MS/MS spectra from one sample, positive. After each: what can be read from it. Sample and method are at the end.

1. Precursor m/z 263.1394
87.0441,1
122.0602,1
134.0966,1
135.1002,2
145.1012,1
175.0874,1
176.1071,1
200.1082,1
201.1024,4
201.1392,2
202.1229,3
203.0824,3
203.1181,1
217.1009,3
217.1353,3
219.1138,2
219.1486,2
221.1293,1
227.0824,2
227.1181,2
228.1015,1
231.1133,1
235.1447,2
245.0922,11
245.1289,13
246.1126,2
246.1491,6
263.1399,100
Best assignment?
Tentative composition C14H19N2O3+. tR 2.8 min.
Fragment ions: 263.1399 = C14H19N2O3+ (precursor); 246.1126 = C14H16NO3+ (NH3 lost); 245.1289 = C14H17N2O2+ (H2O lost); 235.1447 = C13H19N2O2+ (CO lost); 231.1133 = C13H15N2O2+ (CH4O lost); 228.1015 = C14H14NO2+ (H2O + NH3 lost); 227.1181 = C14H15N2O+ (2 H2O lost); 221.1293 = C12H17N2O2+ (C2H2O lost); 219.1486 = C13H19N2O+ (CO2 lost); 219.1138 = C12H15N2O2+ (C2H4O lost); 203.1181 = C12H15N2O+ (C2H4O2 lost); 203.0824 = C11H11N2O2+ (C3H8O lost); 202.1229 = C13H16NO+ (CH3NO2 lost); 201.1392 = C13H17N2+ (CH2O3 lost); 201.1024 = C12H13N2O+ (C2H6O2 lost); 176.1071 = C11H14NO+ (C3H5NO2 lost); 175.0874 = C10H11N2O+ (C4H8O2 lost); 145.1012 = C11H13+ (C3H6N2O3 lost); 134.0966 = C9H12N+ (C5H7NO3 lost); 122.0602 = C7H8NO+ (C7H11NO2 lost); 87.0441 = C4H7O2+ (C10H12N2O lost)

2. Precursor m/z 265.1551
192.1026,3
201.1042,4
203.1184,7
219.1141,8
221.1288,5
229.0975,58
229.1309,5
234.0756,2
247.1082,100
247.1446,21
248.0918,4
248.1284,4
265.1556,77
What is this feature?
Composition C14H21N2O3+; not identified further. This scan alone may not settle the call. tR 2.8 min.

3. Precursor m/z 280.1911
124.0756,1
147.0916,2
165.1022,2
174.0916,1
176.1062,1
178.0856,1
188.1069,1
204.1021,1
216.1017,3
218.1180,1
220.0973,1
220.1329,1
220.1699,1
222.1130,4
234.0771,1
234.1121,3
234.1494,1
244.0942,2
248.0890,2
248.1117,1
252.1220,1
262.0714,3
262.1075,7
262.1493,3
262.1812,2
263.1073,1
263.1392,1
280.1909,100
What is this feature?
Tentative composition C16H26NO3+. This scan alone may not settle the call. tR 2.8 min.

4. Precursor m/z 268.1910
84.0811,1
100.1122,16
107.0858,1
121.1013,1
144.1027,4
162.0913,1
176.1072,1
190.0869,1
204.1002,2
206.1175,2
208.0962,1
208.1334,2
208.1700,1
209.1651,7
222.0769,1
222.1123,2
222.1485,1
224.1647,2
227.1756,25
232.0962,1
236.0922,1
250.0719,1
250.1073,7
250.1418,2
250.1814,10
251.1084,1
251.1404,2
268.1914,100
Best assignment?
Tentative composition C15H26NO3+. tR 2.9 min.

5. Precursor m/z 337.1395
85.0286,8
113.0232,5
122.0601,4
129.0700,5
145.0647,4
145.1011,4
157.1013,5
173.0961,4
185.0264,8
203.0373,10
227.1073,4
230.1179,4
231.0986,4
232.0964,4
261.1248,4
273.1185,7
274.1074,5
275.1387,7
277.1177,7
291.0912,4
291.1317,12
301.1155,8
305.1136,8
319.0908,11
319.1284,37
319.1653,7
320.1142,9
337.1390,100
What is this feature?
Tentative composition C16H21N2O6+. tR 2.9 min.
Fragment ions: 337.1390 = C16H21N2O6+ (precursor); 320.1142 = C16H18NO6+ (NH3 lost); 319.1284 = C16H19N2O5+ (H2O lost); 305.1136 = C15H17N2O5+ (CH4O lost); 277.1177 = C14H17N2O4+ (C2H4O2 lost); 275.1387 = C15H19N2O3+ (CH2O3 lost); 274.1074 = C15H16NO4+ (CH5NO2 lost); 232.0964 = C13H14NO3+ (C3H7NO3 lost); 231.0986 = C9H15N2O5+ (C7H6O lost); 230.1179 = C14H16NO2+ (C2H5NO4 lost); 227.1073 = C15H15O2+ (CH6N2O4 lost); 173.0961 = C12H13O+ (C4H8N2O5 lost); 157.1013 = C12H13+ (C4H8N2O6 lost); 145.1011 = C11H13+ (C5H8N2O6 lost); 145.0647 = C10H9O+ (C6H12N2O5 lost); 129.0700 = C10H9+; 122.0601 = C7H8NO+; 113.0232 = C5H5O3+; 85.0286 = C4H5O2+

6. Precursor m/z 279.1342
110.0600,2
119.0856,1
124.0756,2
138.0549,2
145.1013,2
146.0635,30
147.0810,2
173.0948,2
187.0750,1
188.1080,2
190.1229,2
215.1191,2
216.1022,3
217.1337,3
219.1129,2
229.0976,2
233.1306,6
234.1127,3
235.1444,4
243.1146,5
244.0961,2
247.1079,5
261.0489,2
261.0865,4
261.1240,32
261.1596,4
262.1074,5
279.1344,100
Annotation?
Tentative composition C14H19N2O4+. tR 3.0 min.

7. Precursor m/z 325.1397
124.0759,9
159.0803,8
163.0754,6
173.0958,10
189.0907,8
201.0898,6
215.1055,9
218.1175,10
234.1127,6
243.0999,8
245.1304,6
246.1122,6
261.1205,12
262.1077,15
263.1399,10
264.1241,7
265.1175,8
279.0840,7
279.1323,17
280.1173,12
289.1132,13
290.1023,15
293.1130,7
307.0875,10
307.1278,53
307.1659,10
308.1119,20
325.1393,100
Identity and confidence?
Composition C15H21N2O6+; not identified further. tR 3.0 min.
Fragment ions: 325.1393 = C15H21N2O6+ (precursor); 308.1119 = C15H18NO6+ (NH3 lost); 293.1130 = C14H17N2O5+ (CH4O lost); 290.1023 = C15H16NO5+ (H2O + NH3 lost); 280.1173 = C14H18NO5+ (CH3NO lost); 265.1175 = C13H17N2O4+ (C2H4O2 lost); 264.1241 = C14H18NO4+ (CH3NO2 lost); 263.1399 = C14H19N2O3+ (CH2O3 lost); 262.1077 = C14H16NO4+ (CH5NO2 lost); 246.1122 = C14H16NO3+ (CH5NO3 lost); 234.1127 = C13H16NO3+ (C2H5NO3 lost); 218.1175 = C13H16NO2+ (C2H5NO4 lost); 189.0907 = C12H13O2+ (C3H8N2O4 lost); 173.0958 = C12H13O+ (C3H8N2O5 lost); 163.0754 = C10H11O2+ (C5H10N2O4 lost); 159.0803 = C11H11O+ (C4H10N2O5 lost); 124.0759 = C7H10NO+

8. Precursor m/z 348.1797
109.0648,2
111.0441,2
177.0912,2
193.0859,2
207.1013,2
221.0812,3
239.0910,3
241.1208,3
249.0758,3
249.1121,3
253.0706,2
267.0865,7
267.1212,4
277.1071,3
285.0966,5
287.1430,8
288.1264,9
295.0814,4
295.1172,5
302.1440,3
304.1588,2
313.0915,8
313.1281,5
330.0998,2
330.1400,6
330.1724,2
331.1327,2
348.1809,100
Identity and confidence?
Fragments with one fitting formula: 111.0441 C6H7O2+, 109.0648 C7H9O+. No confident formula. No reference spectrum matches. tR 3.0 min.

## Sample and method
Source given for the study: environmental samples
Acquired on: Q Exactive
Run details: material: seawater dissolved organic matter extract; extract: PPL solid-phase extraction, methanol eluate; setting: dark incubation experiment
Study: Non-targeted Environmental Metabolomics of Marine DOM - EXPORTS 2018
